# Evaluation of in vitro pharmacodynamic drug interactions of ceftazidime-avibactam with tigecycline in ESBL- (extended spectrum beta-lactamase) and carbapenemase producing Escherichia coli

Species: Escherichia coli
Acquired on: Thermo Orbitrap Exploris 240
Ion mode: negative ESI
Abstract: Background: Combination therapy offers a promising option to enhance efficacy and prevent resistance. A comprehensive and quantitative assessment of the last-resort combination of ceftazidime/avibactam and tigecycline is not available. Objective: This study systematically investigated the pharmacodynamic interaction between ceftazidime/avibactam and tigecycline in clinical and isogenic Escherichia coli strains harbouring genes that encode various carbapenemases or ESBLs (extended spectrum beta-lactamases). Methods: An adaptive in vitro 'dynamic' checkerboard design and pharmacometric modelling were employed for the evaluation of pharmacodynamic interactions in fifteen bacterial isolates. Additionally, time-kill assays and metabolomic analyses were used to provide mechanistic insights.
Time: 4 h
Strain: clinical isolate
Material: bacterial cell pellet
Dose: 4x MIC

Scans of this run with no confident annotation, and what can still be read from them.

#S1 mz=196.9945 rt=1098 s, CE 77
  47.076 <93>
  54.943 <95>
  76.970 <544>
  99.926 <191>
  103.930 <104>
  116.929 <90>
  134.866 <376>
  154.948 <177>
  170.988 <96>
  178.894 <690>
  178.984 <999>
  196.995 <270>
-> Reads as inorganic or metal-containing ion. The spectrum may be mixed.

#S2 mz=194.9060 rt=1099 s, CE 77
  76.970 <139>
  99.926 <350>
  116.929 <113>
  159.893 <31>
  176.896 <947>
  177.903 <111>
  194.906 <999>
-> Reads as inorganic or metal-containing ion.

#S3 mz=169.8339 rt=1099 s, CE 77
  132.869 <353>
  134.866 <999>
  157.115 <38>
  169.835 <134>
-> Reads as inorganic or metal-containing ion. A better scan would help confirm this.

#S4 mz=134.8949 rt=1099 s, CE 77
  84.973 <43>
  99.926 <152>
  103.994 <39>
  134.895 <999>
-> Reads as inorganic or metal-containing ion. A better scan would help confirm this. The spectrum may be mixed.

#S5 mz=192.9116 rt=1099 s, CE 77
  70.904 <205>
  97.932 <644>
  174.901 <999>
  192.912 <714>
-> Reads as inorganic or metal-containing ion. A better scan would help confirm this.

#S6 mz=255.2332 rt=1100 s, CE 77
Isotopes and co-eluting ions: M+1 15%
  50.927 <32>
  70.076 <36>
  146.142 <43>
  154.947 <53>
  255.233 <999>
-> The ion is C16H31O2-.

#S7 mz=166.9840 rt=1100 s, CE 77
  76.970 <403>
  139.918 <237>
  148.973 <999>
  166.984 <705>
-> Precursor loses H2O to 148.973. Best ion formula, uncertain: C4H7O3S2-. A better scan would help confirm this.

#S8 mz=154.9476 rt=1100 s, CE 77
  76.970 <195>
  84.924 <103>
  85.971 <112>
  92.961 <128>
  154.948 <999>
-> Reads as inorganic or metal-containing ion. The spectrum may be mixed.
